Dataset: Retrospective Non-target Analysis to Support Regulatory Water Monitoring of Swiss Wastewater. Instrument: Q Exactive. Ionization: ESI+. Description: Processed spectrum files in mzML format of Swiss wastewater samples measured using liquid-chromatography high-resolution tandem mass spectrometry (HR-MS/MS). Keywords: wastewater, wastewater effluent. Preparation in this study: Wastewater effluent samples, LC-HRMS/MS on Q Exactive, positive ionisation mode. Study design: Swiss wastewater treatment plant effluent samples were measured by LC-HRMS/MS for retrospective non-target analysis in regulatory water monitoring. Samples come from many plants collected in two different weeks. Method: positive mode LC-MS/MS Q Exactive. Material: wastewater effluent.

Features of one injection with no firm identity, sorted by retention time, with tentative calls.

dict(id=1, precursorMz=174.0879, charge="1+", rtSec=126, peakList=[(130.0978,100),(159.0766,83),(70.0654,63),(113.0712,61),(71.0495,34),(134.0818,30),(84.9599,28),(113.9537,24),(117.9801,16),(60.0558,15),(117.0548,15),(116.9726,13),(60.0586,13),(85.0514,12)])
Tentative composition C6H12N3O3+. (p = 0.71).
Fragment ions: 134.0818 C5H12NO3+ loss of CN2 | 130.0978 C5H12N3O+ loss of CO2 | 117.0548 C5H9O3+ loss of CH3N3 | 113.0712 C5H9N2O+ loss of CH3NO2 | 71.0495 C4H7O+ | 70.0654 C4H8N+
Structure candidates for C6H11N3O3 [M+H]+, most likely first: 33% 2-oxoarginine, N=C(N)NCCCC(=O)C(=O)O | 67% other

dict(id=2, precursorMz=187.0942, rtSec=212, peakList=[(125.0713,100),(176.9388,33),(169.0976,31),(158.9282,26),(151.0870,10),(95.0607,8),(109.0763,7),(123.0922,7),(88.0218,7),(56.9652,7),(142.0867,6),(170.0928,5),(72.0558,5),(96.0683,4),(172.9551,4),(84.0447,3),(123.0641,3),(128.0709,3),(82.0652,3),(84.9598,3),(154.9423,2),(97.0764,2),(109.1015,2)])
By mass alone: 142.0867 C7H12NO2+, 125.0713 C6H9N2O+, 123.0922 C7H11N2+, 109.0763 C6H9N2+, 95.0607 C5H7N2+.

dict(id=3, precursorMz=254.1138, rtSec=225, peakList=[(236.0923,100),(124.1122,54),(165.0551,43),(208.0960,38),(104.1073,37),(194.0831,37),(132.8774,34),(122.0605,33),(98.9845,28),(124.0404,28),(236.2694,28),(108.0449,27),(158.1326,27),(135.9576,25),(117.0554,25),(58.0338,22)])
By mass alone: 124.1122 C8H14N+, 122.0605 C7H8NO+, 117.0554 C5H9O3+, 108.0449 C6H6NO+, 104.1073 C5H14NO+. Commonly read as 104.1073 (choline), though other structures fit.

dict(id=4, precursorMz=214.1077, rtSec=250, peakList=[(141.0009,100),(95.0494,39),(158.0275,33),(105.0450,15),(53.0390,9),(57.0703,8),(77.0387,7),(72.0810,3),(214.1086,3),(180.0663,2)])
By mass alone: 105.0450 C6H5N2+, 95.0494 C6H7O+, 77.0387 C6H5+, 57.0703 C4H9+, 53.0390 C4H5+.

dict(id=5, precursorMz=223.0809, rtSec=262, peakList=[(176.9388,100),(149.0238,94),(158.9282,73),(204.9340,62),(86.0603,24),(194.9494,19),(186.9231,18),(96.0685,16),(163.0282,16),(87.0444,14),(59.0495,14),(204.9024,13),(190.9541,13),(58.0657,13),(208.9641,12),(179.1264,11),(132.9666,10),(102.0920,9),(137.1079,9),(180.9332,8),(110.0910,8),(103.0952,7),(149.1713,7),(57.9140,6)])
Reads as inorganic or metal-containing ion. (p = 0.80)

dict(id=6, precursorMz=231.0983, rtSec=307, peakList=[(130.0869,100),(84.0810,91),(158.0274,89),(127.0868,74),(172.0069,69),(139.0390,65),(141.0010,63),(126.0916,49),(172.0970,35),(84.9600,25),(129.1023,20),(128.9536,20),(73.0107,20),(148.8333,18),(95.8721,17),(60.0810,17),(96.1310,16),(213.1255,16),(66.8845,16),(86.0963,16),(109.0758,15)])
Ion formula C9H15N2O5+; adduct and structure open. This scan alone may not settle the call. (p = 0.95).
Fragment ions: 172.0970 C8H14NO3+ loss of CHNO2 | 139.0390 C7H7O3+ loss of C2H8N2O2 | 130.0869 C6H12NO2+ | 129.1023 C6H13N2O+ | 127.0868 C6H11N2O+ | 126.0916 C7H12NO+ | 109.0758 C6H9N2+ | 86.0963 C5H12N+ | 84.0810 C5H10N+ | 60.0810 C3H10N+

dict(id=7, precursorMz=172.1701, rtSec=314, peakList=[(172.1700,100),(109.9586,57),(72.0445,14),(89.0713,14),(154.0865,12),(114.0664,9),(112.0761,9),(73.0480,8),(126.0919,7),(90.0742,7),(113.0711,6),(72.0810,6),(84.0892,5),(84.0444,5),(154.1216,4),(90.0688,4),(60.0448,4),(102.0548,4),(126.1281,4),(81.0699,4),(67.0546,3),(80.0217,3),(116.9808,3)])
Tentative composition C10H22NO+. This scan alone may not settle the call.

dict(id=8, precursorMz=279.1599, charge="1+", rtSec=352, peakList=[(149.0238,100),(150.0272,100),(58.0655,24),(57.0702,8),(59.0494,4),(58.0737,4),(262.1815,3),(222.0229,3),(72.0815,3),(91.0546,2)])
Tentatively Dibutyl phthalate, CCCCOC(=O)c1ccccc1C(=O)OCCCC or a related isomer (C16H22O4, [M+H]+). Some main peaks are unassigned, so the spectrum may be mixed.

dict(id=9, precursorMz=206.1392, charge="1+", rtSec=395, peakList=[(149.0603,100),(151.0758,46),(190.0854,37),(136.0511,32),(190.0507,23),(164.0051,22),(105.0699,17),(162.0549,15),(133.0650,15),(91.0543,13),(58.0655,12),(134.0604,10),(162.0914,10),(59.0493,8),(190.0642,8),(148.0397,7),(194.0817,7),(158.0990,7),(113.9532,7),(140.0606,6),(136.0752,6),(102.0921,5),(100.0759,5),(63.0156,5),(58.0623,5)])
By mass alone: 102.0921 C5H12NO+, 100.0759 C5H10NO+, 59.0493 C3H7O+, 58.0655 C3H8N+.

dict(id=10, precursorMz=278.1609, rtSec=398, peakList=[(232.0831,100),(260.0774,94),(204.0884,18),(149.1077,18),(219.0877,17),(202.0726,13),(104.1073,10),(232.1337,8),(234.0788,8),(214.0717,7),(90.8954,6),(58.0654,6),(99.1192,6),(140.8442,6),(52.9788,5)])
Mass differences fit C3H9N to 219.0877. By mass alone: 149.1077 C9H13N2+, 104.1073 C5H14NO+, 58.0654 C3H8N+.

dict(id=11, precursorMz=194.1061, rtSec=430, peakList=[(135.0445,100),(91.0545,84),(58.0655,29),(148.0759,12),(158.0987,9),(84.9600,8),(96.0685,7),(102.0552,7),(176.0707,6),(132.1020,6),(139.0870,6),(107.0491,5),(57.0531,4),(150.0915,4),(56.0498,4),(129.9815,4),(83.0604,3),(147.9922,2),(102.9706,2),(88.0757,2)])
By mass alone: 148.0759 C9H10NO+, 139.0870 C7H11N2O+, 58.0655 C3H8N+.

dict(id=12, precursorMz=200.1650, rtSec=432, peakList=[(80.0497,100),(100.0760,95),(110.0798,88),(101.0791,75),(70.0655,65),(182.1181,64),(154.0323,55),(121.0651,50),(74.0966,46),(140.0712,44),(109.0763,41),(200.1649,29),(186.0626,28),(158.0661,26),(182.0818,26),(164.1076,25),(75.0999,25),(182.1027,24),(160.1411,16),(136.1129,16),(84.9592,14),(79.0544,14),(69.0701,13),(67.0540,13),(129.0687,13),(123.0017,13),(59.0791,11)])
Tentative composition C11H22NO2+.

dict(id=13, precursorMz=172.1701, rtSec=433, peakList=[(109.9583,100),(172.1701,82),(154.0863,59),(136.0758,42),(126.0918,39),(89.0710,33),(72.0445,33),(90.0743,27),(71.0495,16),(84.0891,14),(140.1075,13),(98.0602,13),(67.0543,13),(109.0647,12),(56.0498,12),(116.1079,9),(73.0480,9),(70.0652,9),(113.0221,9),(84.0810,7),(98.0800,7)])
Tentative composition C10H22NO+.

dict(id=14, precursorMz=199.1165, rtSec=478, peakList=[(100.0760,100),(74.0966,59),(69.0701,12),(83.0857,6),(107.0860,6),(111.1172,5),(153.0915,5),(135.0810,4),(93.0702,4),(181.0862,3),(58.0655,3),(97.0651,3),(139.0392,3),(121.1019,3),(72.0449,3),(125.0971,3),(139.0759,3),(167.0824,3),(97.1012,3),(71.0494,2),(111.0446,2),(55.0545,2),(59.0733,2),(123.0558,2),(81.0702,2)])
By mass alone: 111.1172 C8H15+, 107.0860 C8H11+, 100.0760 C5H10NO+, 83.0857 C6H11+, 74.0966 C4H12N+, 69.0701 C5H9+.

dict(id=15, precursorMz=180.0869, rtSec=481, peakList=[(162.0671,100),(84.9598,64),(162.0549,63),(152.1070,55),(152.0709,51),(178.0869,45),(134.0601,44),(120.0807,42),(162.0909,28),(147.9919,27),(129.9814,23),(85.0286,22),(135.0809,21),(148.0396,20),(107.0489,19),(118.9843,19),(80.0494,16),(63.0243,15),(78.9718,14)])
No annotation.

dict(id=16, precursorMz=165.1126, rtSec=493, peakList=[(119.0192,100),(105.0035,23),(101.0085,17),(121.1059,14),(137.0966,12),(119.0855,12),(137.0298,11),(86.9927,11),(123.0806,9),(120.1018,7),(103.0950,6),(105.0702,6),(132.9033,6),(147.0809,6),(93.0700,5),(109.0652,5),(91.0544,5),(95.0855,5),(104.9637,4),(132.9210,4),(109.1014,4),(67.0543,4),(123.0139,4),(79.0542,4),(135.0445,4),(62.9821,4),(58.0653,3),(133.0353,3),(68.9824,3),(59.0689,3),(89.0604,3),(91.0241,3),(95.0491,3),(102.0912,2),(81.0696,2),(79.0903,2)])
By mass alone: 120.1018 C5H14NO2+.
